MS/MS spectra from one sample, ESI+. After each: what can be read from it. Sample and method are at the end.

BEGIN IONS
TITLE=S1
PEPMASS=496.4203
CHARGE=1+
57.070 30 C4H9+
69.070 3
71.086 31 C5H11+
73.065 5 C4H9O+
83.085 6 C6H11+
85.101 21 C6H13+
89.060 100
97.101 6 C7H13+
99.117 4
117.091 3
130.086 7
133.086 54
139.075 5 C8H11O2+
177.112 17
283.175 20 C12H27O7+
285.279 7
479.394 24 C26H55O7+
480.396 4
END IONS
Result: [M+NH4]+ of C26H54O7; a weak lead is 3,6,9,12,15,18-Hexaoxadotriacontan-1-ol, CCCCCCCCCCCCCCOCCOCCOCCOCCOCCOCCO or something close to it. Likely class: Organooxygen compounds. Elutes at 8.1 min.
Structure candidates for C26H54O7 [M+NH4]+, most likely first: 3,6,9,12,15,18-Hexaoxadotriacontan-1-ol, CCCCCCCCCCCCCCOCCOCCOCCOCCOCCOCCO: 0.57 | not listed: 0.43

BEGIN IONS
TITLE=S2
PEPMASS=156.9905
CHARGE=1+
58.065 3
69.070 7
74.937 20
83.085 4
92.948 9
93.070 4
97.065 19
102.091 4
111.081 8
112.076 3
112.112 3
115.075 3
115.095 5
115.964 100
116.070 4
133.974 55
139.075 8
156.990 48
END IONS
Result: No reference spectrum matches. No formula scored well. Elutes at 8.1 min.

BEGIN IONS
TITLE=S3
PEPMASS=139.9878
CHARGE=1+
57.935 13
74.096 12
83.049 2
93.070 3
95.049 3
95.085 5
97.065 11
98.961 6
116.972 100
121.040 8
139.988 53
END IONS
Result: Reads as inorganic or metal-containing ion. Elutes at 8.1 min.

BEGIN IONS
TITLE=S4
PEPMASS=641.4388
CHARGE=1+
57.070 67 C4H9+
59.049 58 C3H7O+
71.086 90 C5H11+
81.070 58 C6H9+
83.085 29 C6H11+
85.101 75 C6H13+
89.060 47
95.086 59 C7H11+
107.085 42 C8H11+
109.101 52 C8H13+
121.101 33 C9H13+
125.096 29 C8H13O+
137.132 43 C10H17+
283.263 66 C18H35O2+
435.326 39 C30H43O2+
453.335 47 C30H45O3+
623.432 44 C39H59O6+
641.444 100 C39H61O7+ precursor
END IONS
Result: Tentative composition C39H61O7+. A better scan would help confirm this. Elutes at 8.2 min.

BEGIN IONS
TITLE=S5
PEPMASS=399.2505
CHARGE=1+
55.055 27 C4H7+
57.070 63 C4H9+ from *CCCC
67.054 6 C5H7+
81.070 6 C6H9+
83.085 32 C6H11+
95.085 7 C7H11+
97.101 6 C7H13+
98.984 15 H4O4P+
101.096 43 C6H13O+ from *CCOCCCC
109.101 9 C8H13+
125.000 5 C2H6O4P+
142.122 6
143.010 15 C2H8O5P+
199.073 100 C6H16O5P+
299.162 46 C12H28O6P+ from *OP(=O)(OCCOCCCC)OCCOCCCC
311.294 16
372.207 10
399.246 14 C18H40O7P+ precursor
END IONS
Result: Likely Tri(butoxyethyl)phosphate, CCCCOCCOP(=O)(OCCOCCCC)OCCOCCCC (C18H39O7P, [M+H]+). Likely class: Organic phosphoric acids and derivatives. Elutes at 8.2 min.
Structure candidates for C18H39O7P [M+H]+, most likely first: Tri(butoxyethyl)phosphate, CCCCOCCOP(=O)(OCCOCCCC)OCCOCCCC: 0.78 | not listed: 0.22

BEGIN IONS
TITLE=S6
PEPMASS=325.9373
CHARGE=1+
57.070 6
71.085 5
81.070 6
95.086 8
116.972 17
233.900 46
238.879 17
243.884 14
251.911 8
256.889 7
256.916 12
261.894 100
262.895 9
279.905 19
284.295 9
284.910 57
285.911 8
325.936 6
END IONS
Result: Reads as inorganic or metal-containing ion. Elutes at 8.2 min.

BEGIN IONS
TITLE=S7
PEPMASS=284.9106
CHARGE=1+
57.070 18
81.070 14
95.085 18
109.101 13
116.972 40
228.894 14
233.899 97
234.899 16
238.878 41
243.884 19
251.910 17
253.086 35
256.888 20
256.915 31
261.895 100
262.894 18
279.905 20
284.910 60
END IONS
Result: Reads as inorganic or metal-containing ion. Elutes at 8.2 min.

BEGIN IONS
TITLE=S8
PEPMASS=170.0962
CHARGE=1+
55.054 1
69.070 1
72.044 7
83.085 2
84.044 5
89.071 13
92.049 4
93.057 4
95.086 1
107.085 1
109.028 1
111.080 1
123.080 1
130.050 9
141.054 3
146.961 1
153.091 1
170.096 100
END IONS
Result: Composition C12H12N+; not identified further. May be an in-source fragment. Elutes at 8.3 min.

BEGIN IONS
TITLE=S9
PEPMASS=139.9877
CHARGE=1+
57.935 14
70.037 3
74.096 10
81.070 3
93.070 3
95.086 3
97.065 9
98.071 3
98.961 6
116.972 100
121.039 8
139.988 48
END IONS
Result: Reads as inorganic or metal-containing ion. A better scan would help confirm this. Elutes at 8.3 min.

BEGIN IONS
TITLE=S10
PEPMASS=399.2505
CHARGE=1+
55.054 25 C4H7+
57.070 66 C4H9+ from *CCCC
71.086 7 C5H11+
81.070 9 C6H9+
83.085 36 C6H11+
95.085 10 C7H11+
97.101 7 C7H13+
98.984 14 H4O4P+
101.096 45 C6H13O+ from *CCOCCCC
107.085 6 C8H11+
109.101 9 C8H13+
143.010 15 C2H8O5P+
199.073 100 C6H16O5P+
299.162 48 C12H28O6P+ from *OP(=O)(OCCOCCCC)OCCOCCCC
311.294 12
359.216 11
372.207 7
399.249 8 C18H40O7P+ precursor
END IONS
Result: Likely Tri(butoxyethyl)phosphate, CCCCOCCOP(=O)(OCCOCCCC)OCCOCCCC (C18H39O7P, [M+H]+). Likely class: Organic phosphoric acids and derivatives. Elutes at 8.4 min.
Structure candidates for C18H39O7P [M+H]+, most likely first: Tri(butoxyethyl)phosphate, CCCCOCCOP(=O)(OCCOCCCC)OCCOCCCC: 0.77 | not listed: 0.23

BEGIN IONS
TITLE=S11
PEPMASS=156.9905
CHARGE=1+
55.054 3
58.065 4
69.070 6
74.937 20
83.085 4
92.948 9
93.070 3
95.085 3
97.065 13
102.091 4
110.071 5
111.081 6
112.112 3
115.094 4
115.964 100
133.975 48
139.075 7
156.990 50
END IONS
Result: Reads as inorganic or metal-containing ion. A better scan would help confirm this. Elutes at 8.5 min.

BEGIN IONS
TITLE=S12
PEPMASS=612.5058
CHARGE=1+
57.070 75 C4H9+
59.049 51 C3H7O+
69.070 11 C5H9+
71.086 100 C5H11+
81.070 17 C6H9+
83.085 17 C6H11+
85.101 70 C6H13+
89.060 52
95.085 18 C7H11+
107.086 12 C8H11+
109.101 18 C8H13+
117.091 22 C6H13O2+
133.086 20
255.232 16 C16H31O2+
257.248 19 C16H33O2+
283.262 26
284.266 18
317.172 56
END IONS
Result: [M+NH4]+ of C32H66O9; a weak lead is CCCCCCCCCCCCOCC(C)OCC(C)OCC(C)OCC(C)OCCOCCOCCOCCO or something close to it. Likely class: Organooxygen compounds. Elutes at 8.5 min.
Structure candidates for C32H66O9 [M+NH4]+, most likely first: CCCCCCCCCCCCOCC(C)OCC(C)OCC(C)OCC(C)OCCOCCOCCOCCO: 0.54 | not listed: 0.46

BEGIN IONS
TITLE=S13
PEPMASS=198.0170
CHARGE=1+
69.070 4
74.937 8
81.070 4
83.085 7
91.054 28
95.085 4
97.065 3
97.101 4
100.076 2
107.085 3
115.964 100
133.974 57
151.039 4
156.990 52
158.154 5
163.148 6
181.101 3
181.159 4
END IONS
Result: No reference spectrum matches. No formula scored well. Elutes at 8.6 min.

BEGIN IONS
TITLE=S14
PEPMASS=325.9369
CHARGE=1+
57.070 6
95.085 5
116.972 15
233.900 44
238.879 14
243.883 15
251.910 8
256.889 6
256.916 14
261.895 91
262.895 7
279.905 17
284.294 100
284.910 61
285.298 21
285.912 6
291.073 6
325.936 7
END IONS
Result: Reads as inorganic or metal-containing ion. Elutes at 8.6 min.

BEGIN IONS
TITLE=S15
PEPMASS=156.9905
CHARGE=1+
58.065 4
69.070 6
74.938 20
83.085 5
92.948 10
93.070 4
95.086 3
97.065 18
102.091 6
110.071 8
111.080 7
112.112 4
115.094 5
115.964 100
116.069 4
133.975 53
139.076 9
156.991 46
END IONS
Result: Reads as inorganic or metal-containing ion. A better scan would help confirm this. Elutes at 8.7 min.

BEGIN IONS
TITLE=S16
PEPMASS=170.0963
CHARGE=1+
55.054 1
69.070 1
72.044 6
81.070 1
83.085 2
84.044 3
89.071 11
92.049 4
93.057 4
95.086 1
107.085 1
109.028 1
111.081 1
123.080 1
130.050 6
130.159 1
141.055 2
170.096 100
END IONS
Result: Composition C12H12N+; not identified further. Elutes at 8.7 min.

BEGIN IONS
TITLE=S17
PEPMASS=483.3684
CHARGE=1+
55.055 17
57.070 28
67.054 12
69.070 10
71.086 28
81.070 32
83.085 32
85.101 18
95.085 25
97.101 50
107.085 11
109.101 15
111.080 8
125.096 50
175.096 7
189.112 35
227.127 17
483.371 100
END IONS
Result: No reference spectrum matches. Ranked ion formulas (unconfirmed): C28H51O6+ 0.76. Top candidate: [M+H]+ of C28H50O6. Assuming C28H51O6+: peaks explained: 227.127 C12H19O4+, 189.112 C9H17O4+, 175.096 C8H15O4+, 125.096 C8H13O+, 111.080 C7H11O+, 109.101 C8H13+, 107.085 C8H11+, 97.101 C7H13+, 95.085 C7H11+, 85.101 C6H13+, 83.085 C6H11+, 81.070 C6H9+, 71.086 C5H11+, 69.070 C5H9+, 67.054 C5H7+, 57.070 C4H9+, 55.055 C4H7+. Elutes at 8.7 min.

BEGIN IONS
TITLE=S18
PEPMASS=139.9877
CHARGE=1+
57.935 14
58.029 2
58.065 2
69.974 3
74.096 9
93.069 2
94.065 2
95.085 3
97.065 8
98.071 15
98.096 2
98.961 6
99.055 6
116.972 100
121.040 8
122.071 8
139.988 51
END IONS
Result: Reads as inorganic or metal-containing ion. A better scan would help confirm this. Elutes at 8.7 min.

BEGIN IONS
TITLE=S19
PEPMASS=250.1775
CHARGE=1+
57.070 6 C4H9+
59.049 13 C3H7O+
81.070 8 C6H9+
93.070 3 C7H9+
95.086 7 C7H11+
99.044 5 C5H7O2+
107.085 3 C8H11+
109.101 3 C8H13+
119.086 3 C9H11+
121.101 3 C9H13+
124.087 3
125.090 7
133.101 3 C10H13+
173.096 3
193.123 3
209.154 3 C13H21O2+
233.153 3
250.178 100 C13H25NNaO2+ precursor
END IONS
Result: [M+Na]+ of C13H25NO2; a weak lead is 13-aminotridec-8-enoic acid, NCCCCC=CCCCCCCC(=O)O or something close to it. Likely class: Fatty Acyls. This ion alone may not settle the call. Elutes at 8.7 min.

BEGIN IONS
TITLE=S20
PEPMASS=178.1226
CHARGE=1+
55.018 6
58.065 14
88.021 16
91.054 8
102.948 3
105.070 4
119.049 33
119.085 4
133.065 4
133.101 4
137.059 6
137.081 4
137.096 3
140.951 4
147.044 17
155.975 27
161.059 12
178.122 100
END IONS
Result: Composition C11H16NO+; not identified further. Elutes at 8.7 min.

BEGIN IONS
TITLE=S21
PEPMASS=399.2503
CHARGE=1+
55.055 25 C4H7+
57.070 70 C4H9+ from *CCCC
59.049 7 C3H7O+
71.085 7 C5H11+
83.085 33 C6H11+
95.085 8 C7H11+
97.101 7 C7H13+
98.984 12 H4O4P+
101.096 46 C6H13O+ from *CCOCCCC
109.101 9 C8H13+
115.964 6
143.010 16 C2H8O5P+
199.073 100 C6H16O5P+
299.161 50 C12H28O6P+ from *OP(=O)(OCCOCCCC)OCCOCCCC
311.295 16
353.320 8
372.207 15
399.249 10 C18H40O7P+ precursor
END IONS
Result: Likely Tri(butoxyethyl)phosphate, CCCCOCCOP(=O)(OCCOCCCC)OCCOCCCC (C18H39O7P, [M+H]+). Likely class: Organic phosphoric acids and derivatives. Elutes at 8.8 min.
Structure candidates for C18H39O7P [M+H]+, most likely first: Tri(butoxyethyl)phosphate, CCCCOCCOP(=O)(OCCOCCCC)OCCOCCCC: 0.77 | not listed: 0.23

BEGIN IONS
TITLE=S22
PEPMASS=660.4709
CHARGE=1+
57.070 26 C4H9+
59.049 41 C3H7O+
83.085 52 C6H11+
97.101 26 C7H13+
111.080 27 C7H11O+
125.096 34 C8H13O+
143.070 39 C7H11O3+
175.097 48 C8H15O4+
189.112 37 C9H17O4+
199.096 48 C10H15O4+
213.112 99 C11H17O4+
227.128 100 C12H19O4+
369.190 69
387.201 68 C19H31O8+
455.335 31 C26H47O6+
469.351 46 C27H49O6+
483.368 42 C28H51O6+
625.430 43 C35H61O9+
END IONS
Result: Tentative composition C35H66NO10+. Elutes at 8.8 min.

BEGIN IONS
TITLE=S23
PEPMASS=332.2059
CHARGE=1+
57.070 8 C4H9+
58.065 29 C3H8N+
91.054 76 C7H7+
95.085 9 C7H11+
105.033 6 C7H5O+
107.085 9 C8H11+
109.101 7 C8H13+
113.060 7 C6H9O2+
119.086 8 C9H11+
149.059 100 C9H9O2+
228.879 17
240.268 42
267.887 7
268.872 29
286.885 26
291.121 7
291.890 16
309.901 9
END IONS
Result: Tentative composition C16H30NO6+. The call may need more than this one scan. Elutes at 8.8 min.

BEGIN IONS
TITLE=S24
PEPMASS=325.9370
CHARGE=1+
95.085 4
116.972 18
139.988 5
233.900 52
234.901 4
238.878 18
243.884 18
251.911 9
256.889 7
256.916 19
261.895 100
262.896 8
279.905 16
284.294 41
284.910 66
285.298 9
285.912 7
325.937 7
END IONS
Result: Reads as inorganic or metal-containing ion. Elutes at 8.8 min.

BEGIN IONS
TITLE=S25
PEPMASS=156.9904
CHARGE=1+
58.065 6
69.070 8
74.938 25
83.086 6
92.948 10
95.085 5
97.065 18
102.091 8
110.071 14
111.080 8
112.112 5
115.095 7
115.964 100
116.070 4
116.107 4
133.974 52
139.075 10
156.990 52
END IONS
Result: Reads as inorganic or metal-containing ion. A better scan would help confirm this. Elutes at 8.9 min.

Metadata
Source given for the study: built environment
Mass spectrometer: Q Exactive
Surface location: floor_addIfOfficeOrLab
Setting: office building
Method: C18 positive ESI Q Exactive Plus
Material: cloth surface swab
Extract: 50% ethanol
Study: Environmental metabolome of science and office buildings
